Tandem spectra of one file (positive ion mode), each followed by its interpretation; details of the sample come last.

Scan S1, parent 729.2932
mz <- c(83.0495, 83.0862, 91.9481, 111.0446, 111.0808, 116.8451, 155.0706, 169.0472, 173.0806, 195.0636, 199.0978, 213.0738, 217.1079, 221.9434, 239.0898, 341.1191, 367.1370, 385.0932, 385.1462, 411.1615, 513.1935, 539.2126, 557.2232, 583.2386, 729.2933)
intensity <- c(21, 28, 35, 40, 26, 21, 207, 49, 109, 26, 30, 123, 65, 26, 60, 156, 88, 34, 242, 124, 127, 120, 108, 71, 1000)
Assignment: Precursor loses C6H10O4 to 583.2386. C32H50NaO17+; most likely C32H50O17 as [M+Na]+. No structure assigned. RT = 8.1 min

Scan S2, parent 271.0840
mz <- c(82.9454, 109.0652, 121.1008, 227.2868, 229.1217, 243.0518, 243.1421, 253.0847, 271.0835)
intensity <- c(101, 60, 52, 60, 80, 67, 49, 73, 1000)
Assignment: Ion formula C16H12N2NaO+; adduct and structure open. This ion alone may not settle the call. RT = 7.3 min

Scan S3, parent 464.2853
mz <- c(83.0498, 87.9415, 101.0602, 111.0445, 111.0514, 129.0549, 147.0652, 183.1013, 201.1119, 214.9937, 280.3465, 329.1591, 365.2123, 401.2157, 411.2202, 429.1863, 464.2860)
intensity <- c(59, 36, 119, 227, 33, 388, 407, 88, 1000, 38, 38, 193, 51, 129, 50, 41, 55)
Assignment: C22H42NO9+; most likely C22H38O9 as [M+NH4]+. No structure assigned. RT = 7.1 min

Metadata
Source given for the study: environmental samples
MS platform: Q Exactive
Study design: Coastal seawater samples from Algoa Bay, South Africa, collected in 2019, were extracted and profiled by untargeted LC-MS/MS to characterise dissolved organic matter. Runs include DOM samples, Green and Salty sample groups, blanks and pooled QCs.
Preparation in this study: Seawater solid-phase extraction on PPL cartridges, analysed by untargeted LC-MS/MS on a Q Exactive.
Sample: material: coastal sea water DOM; extract: PPL solid-phase extraction
Project: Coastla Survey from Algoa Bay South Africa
